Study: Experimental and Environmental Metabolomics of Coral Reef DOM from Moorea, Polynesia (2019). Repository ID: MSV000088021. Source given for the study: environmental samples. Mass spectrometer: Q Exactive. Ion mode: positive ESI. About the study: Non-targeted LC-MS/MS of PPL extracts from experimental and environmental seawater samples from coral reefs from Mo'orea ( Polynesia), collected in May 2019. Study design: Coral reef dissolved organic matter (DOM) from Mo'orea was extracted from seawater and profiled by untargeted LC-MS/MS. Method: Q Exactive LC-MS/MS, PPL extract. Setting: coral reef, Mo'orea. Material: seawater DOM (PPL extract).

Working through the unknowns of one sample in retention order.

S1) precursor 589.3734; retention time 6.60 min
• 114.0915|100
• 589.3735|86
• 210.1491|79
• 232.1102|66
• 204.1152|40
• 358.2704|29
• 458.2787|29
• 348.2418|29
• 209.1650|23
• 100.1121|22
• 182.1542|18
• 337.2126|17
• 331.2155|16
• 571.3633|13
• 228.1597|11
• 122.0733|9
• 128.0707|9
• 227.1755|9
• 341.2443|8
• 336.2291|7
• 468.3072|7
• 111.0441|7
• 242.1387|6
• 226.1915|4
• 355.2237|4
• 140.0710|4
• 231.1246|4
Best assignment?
Mass differences fit H2O to 571.3633. Low-mass fragments fit 128.0707 C6H10NO2+, 114.0915 C6H12NO+, 111.0441 C6H7O2+, 100.1121 C6H14N+. No confident formula. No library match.

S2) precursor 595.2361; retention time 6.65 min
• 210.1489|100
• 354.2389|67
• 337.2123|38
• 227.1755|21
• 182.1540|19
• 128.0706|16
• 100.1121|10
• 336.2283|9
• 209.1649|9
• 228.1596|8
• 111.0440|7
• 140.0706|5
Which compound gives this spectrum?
Low-mass fragments fit 140.0706 C7H10NO2+, 128.0706 C6H10NO2+, 111.0440 C6H7O2+, 100.1121 C6H14N+. No confident formula. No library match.

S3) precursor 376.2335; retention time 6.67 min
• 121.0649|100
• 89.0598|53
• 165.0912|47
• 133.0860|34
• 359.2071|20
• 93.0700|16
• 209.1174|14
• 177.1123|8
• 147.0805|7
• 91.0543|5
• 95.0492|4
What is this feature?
Mass differences fit NH3 to 359.2071. Fragments: 121.0649 C8H9O+, 89.0598 C4H9O2+. [M+NH4]+ of C18H30O7, probably OCCOCCOCCOCCOCCOCCOc1ccccc1. Likely class: Phenol ethers.
Chance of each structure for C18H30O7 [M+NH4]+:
- OCCOCCOCCOCCOCCOCCOc1ccccc1 (78%)
- other (22%)

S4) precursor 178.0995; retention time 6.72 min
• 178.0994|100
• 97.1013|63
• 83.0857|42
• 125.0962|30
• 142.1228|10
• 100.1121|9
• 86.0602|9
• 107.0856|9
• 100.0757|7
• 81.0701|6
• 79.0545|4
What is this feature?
Mass differences fit HCl to 142.1228. Main product ions: 142.1228 C8H16NO+, 100.1121 C6H14N+, 97.1013 C7H13+, 83.0857 C6H11+. [M+H]+ of C8H16ClNO; best candidate, uncertain: 8-chlorooctanamide, NC(=O)CCCCCCCCl. Likely class: Fatty Acyls.
Chance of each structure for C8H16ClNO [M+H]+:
- 8-chlorooctanamide, NC(=O)CCCCCCCCl (64%)
- other (36%)

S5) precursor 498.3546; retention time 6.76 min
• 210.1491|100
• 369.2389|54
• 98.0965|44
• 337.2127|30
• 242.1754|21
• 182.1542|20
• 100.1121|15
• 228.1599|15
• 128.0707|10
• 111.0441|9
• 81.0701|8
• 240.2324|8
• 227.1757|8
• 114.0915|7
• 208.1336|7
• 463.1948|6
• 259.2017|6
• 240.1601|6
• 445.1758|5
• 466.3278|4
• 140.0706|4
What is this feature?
Fragment formulas: 369.2389 C19H33N2O5+, 210.1491 C12H20NO2+. C26H48N3O6+; most likely C26H47N3O6 as [M+H]+. No structure assigned.

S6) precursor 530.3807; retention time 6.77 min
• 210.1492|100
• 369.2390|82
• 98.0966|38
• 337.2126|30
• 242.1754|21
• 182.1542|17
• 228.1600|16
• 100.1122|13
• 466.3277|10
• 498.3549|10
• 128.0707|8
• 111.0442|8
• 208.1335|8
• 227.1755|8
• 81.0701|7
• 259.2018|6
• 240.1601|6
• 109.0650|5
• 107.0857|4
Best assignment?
Low-mass fragments fit 128.0707 C6H10NO2+, 111.0442 C6H7O2+, 100.1122 C6H14N+, 98.0966 C6H12N+, 81.0701 C6H9+. Formula candidates: C27H52N3O7+ (score 0.31, explains 93%). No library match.

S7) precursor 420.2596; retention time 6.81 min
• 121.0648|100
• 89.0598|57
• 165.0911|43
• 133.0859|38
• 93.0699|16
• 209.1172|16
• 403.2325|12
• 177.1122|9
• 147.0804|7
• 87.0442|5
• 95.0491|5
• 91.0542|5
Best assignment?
Mass differences fit NH3 to 403.2325. Assigned ions: 165.0911 C10H13O2+, 121.0648 C8H9O+, 89.0598 C4H9O2+. [M+NH4]+ of C20H34O8, probably OCCOCCOCCOCCOCCOCCOCCOc1ccccc1. Likely class: Phenol ethers.
Chance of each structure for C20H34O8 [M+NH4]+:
- OCCOCCOCCOCCOCCOCCOCCOc1ccccc1 (78%)
- other (22%)

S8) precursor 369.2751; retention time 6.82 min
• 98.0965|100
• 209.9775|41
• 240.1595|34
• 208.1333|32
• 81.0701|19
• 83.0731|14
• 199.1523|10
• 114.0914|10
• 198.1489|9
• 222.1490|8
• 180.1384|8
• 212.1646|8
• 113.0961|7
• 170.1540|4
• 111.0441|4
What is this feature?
Assigned ions: 240.1595 C13H22NO3+, 98.0965 C6H12N+. C20H37N2O4+; most likely C20H36N2O4 as [M+H]+. No structure assigned.

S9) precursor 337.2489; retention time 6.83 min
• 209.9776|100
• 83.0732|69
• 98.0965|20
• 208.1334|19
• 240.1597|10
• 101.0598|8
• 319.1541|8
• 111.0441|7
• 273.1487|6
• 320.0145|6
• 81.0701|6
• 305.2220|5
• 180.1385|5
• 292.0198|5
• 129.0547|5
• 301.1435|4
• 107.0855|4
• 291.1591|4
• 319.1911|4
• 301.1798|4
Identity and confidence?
Low-mass fragments fit 111.0441 C6H7O2+, 101.0598 C5H9O2+, 98.0965 C6H12N+, 81.0701 C6H9+. No confident formula. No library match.

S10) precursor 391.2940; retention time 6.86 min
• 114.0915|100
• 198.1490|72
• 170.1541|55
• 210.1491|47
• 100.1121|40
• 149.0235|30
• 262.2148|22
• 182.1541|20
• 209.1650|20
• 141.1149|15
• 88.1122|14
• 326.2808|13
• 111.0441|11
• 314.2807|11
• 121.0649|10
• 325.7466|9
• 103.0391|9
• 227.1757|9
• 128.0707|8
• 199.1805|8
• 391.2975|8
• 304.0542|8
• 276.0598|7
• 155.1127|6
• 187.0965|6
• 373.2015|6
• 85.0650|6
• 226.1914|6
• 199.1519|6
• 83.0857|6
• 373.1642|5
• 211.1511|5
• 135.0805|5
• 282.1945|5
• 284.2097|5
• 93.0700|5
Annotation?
Low-mass fragments fit 170.1541 C10H20NO+, 128.0707 C6H10NO2+, 121.0649 C8H9O+, 114.0915 C6H12NO+, 111.0441 C6H7O2+, 103.0391 C4H7O3+, 100.1121 C6H14N+, 88.1122 C5H14N+. No confident formula. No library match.

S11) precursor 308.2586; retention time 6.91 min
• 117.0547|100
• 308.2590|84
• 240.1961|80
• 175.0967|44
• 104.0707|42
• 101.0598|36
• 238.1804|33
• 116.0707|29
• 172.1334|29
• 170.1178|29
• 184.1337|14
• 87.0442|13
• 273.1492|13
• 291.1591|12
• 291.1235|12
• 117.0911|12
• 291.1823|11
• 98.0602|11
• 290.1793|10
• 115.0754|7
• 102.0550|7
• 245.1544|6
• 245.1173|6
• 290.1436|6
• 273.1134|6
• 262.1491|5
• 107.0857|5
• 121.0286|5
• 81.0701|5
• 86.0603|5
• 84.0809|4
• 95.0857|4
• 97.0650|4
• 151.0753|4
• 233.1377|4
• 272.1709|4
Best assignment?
Mass differences fit C5H8 to 240.1961. Composition C19H34NO2+; not identified further. This scan alone may not settle the call.

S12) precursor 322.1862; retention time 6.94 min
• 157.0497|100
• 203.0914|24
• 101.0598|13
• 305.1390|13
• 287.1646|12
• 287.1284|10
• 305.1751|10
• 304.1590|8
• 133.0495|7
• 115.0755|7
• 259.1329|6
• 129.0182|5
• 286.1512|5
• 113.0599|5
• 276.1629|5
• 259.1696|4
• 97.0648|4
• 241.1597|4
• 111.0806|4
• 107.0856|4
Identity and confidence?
Fragments: 203.0914 C9H15O5+, 157.0497 C7H9O4+. C14H28NO7+; most likely C14H24O7 as [M+NH4]+. No structure assigned.

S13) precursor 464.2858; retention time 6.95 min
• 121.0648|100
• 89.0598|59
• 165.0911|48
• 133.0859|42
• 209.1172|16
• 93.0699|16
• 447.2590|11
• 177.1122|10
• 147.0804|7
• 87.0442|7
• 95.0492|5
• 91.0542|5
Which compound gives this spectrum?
Mass differences fit NH3 to 447.2590. [M+NH4]+ of C22H38O9; best candidate, uncertain: OCCOCCOCCOCCOCCOCCOCCOCCOc1ccccc1. Likely class: Phenol ethers.
Chance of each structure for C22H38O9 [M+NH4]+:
- OCCOCCOCCOCCOCCOCCOCCOCCOc1ccccc1 (68%)
- other (32%)

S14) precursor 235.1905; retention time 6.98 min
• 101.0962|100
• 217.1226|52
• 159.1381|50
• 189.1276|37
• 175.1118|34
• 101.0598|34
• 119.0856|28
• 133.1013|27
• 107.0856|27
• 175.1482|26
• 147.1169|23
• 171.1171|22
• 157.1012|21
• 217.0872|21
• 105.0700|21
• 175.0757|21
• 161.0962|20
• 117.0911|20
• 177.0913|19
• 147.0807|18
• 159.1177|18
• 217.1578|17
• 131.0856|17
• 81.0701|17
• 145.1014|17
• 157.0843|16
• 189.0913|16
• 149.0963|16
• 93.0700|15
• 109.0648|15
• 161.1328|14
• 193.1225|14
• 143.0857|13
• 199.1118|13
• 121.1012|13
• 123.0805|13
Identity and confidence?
Fragment formulas: 159.1381 C9H19O2+, 119.0856 C9H11+, 101.0962 C6H13O+, 101.0598 C5H9O2+. C12H27O4+; most likely C12H26O4 as [M+H]+. No structure assigned.

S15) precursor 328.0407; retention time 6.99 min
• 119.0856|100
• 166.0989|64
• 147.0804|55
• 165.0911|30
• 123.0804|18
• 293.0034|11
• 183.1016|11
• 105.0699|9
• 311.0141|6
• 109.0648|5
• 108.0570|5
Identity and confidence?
Mass differences fit H2O + NH3 to 293.0034. Low-mass fragments fit 123.0804 C8H11O+, 119.0856 C9H11+, 109.0648 C7H9O+, 105.0699 C8H9+. Formula candidates: C14H15ClNO4S+ (score 0.43, explains 96%). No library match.

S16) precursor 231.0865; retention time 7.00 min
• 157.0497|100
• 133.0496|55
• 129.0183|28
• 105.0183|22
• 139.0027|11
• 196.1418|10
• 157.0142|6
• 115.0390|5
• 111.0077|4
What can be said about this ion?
Peaks explained: 157.0497 C7H9O4+, 133.0496 C5H9O4+, 129.0183 C5H5O4+, 105.0183 C3H5O4+. C10H15O6+; most likely C10H14O6 as [M+H]+. No structure assigned.
